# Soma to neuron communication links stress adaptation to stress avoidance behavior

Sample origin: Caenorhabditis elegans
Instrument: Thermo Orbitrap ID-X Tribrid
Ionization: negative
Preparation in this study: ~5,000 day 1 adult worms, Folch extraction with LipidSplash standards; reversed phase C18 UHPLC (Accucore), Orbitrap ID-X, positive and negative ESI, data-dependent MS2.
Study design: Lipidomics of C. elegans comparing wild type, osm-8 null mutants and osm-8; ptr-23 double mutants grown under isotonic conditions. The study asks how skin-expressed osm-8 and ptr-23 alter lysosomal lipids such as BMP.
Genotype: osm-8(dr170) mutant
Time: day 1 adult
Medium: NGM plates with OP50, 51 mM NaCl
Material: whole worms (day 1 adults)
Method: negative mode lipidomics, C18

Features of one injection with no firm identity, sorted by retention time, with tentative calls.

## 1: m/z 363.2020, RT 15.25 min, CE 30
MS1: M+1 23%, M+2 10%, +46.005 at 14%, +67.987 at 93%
57.0347 0.20 (C3H5O-)
59.0139 1.00 (C2H3O2-)
88.1046 0.20
97.0660 0.21 (C6H9O-)
184.2357 0.19
281.2524 0.24
Annotation: Best ion formula, uncertain: C17H31O8-. A better scan would help confirm this.

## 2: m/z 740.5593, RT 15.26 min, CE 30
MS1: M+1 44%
101.9498 0.04
140.0114 0.06 (C2H7NO4P-)
146.8256 0.04
281.2487 1.00 (C18H33O2-)
281.2854 0.07 (C19H37O-)
282.2524 0.82
282.2906 0.05
478.2979 0.06
479.2984 0.05
Annotation: Likely the lipid PC O-34:3 (C42H80NO7P, [M-H]-).

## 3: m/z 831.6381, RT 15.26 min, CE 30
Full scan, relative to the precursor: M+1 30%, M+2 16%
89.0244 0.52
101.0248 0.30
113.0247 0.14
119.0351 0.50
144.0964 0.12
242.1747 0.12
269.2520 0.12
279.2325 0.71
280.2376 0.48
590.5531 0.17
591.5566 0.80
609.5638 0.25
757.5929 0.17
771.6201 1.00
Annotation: Ion formula C46H88NO11-; adduct and structure open. What was isolated is the M+1 isotope of that ion.

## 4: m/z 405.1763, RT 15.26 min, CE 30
57.0349 0.25 (C3H5O-)
59.0138 1.00 (C2H3O2-)
171.8073 0.23
209.9315 0.20
Annotation: Best ion formula, uncertain: C18H29O10-. The spectrum may be mixed.

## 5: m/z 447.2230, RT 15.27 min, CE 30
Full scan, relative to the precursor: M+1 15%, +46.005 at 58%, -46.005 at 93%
56.5671 0.29
59.0139 1.00 (C2H3O2-)
71.1979 0.32
87.0085 0.56 (C3H3O3-)
97.0652 0.35 (C6H9O-)
288.6123 0.33
Annotation: Ion formula C21H35O10-; adduct and structure open.

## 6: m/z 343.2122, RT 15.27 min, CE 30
59.0140 1.00 (C2H3O2-)
104.4763 0.23
Annotation: Ion formula C18H31O6-; adduct and structure open. A better scan would help confirm this. The spectrum may be mixed.

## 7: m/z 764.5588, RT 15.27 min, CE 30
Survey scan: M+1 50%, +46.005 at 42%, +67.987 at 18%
301.2173 1.00 (C20H29O2-)
301.7617 0.11
305.2495 0.23 (C20H33O2-)
480.3488 0.25
764.5597 0.19 (C44H79NO7P- (precursor))
Annotation: Best ion formula, uncertain: C44H79NO7P-.

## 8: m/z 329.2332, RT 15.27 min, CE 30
59.0140 1.00 (C2H3O2-)
87.0087 0.43 (C3H3O3-)
143.0721 0.35 (C7H11O3-)
Annotation: Best ion formula, uncertain: C18H33O5-. The spectrum may be mixed.
